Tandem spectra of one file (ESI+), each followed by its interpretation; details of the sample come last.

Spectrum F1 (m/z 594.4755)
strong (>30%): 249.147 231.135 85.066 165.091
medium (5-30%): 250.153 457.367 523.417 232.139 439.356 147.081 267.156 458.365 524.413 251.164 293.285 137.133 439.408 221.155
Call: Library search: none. No confident formula. It comes off at 23.9 min.

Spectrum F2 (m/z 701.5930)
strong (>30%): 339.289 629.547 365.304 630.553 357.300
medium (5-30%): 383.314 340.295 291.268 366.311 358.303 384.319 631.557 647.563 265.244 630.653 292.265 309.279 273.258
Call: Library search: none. Tentative formulas, best first: C40H82N2O5P+ (score 0.19, explains 94%). It comes off at 24.0 min.

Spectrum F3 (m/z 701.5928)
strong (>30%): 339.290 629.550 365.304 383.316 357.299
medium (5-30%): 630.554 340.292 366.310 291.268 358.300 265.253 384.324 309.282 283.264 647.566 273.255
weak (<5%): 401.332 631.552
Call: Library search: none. Tentative formulas, best first: C40H82N2O5P+ (score 0.17, explains 98%). It comes off at 24.1 min.

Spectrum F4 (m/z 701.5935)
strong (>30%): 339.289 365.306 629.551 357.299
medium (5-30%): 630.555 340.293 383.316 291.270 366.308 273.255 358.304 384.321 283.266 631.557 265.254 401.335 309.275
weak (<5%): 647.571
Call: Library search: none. Tentative formulas, best first: C40H82N2O5P+ (score 0.18, explains 100%). It comes off at 24.1 min.

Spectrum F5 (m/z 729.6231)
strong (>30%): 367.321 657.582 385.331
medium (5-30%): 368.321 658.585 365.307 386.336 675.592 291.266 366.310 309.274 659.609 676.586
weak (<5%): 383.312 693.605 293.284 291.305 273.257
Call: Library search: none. Tentative formulas, best first: C42H86N2O5P+ (score 0.14, explains 98%). It comes off at 24.4 min.

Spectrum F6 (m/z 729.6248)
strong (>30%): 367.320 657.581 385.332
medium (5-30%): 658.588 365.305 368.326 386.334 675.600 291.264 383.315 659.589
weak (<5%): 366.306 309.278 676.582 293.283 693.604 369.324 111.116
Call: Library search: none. Tentative formulas, best first: C42H86N2O5P+ (score 0.09, explains 98%). It comes off at 24.4 min.

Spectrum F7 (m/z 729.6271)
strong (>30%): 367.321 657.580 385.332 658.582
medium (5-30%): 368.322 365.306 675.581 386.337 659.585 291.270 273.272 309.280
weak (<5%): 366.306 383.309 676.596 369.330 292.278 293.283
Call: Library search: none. Tentative formulas, best first: C42H85N2O7+ (score 0.09, explains 97%). It comes off at 24.4 min.

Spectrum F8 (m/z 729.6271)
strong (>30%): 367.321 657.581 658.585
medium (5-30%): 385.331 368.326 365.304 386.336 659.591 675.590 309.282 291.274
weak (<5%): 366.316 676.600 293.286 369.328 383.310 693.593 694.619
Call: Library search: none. Tentative formulas, best first: C42H85N2O7+ (score 0.09, explains 97%). It comes off at 24.4 min.

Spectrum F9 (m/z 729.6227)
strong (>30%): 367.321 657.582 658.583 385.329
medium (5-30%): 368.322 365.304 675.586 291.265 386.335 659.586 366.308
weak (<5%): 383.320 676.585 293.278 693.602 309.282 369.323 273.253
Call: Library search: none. Tentative formulas, best first: C42H86N2O5P+ (score 0.10, explains 97%). It comes off at 24.4 min.

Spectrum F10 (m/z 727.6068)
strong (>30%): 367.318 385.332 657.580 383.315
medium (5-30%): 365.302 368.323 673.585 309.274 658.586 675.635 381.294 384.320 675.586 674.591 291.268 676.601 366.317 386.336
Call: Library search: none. Tentative formulas, best first: C42H84N2O5P+ (score 0.10, explains 96%). Precursor loses 3 H2O to 673.585. It comes off at 24.6 min.

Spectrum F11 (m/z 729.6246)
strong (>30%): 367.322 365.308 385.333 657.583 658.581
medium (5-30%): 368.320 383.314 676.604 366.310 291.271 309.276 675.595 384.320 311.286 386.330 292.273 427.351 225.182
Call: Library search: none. No confident formula. Precursor loses 3 H2O to 675.595. It comes off at 25.3 min.

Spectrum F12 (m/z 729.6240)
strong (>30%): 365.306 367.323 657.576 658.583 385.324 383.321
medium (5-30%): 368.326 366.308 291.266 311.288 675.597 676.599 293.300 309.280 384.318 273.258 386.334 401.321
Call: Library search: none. Tentative formulas, best first: C42H86N2O5P+ (score 0.09, explains 97%). Precursor loses 3 H2O to 675.597. It comes off at 25.3 min.

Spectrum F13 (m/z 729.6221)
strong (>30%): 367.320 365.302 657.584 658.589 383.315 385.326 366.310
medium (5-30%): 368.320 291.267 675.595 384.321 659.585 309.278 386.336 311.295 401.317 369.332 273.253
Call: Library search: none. Tentative formulas, best first: C42H86N2O5P+ (score 0.14, explains 100%). Precursor loses 3 H2O to 675.595. It comes off at 25.3 min.

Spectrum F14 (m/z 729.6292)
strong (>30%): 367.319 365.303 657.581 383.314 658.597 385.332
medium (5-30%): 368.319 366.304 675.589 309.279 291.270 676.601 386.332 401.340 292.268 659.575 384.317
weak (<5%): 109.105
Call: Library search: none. Tentative formulas, best first: C42H85N2O7+ (score 0.17, explains 92%). It comes off at 25.3 min.

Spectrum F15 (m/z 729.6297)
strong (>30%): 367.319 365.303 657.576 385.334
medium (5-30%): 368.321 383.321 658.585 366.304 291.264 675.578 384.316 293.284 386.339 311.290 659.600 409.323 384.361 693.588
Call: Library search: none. Tentative formulas, best first: C42H85N2O7+ (score 0.22, explains 93%). It comes off at 25.4 min.

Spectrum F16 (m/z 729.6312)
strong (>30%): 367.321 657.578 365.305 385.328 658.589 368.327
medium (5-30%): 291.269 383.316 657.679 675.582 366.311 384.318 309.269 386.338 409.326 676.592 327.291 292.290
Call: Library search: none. Tentative formulas, best first: C42H85N2O7+ (score 0.19, explains 92%). It comes off at 25.4 min.

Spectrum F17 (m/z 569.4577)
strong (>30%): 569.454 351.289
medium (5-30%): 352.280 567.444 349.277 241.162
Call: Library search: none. Tentative formulas, best first: C37H61O4+ (score 0.16, explains 100%). It comes off at 25.7 min.

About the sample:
Sample origin: Myoporum bateae
Instrument: micrOTOF-Q II
Preparation in this study: Leaf material extracted (weight normalised), 50% acetonitrile extract, LC-MS/MS on micrOTOF-Q II, used for feature-based molecular networking.
Sample metadata: setting: southeastern temperate; phylogenetic clade: ag; material: leaf extract
Study: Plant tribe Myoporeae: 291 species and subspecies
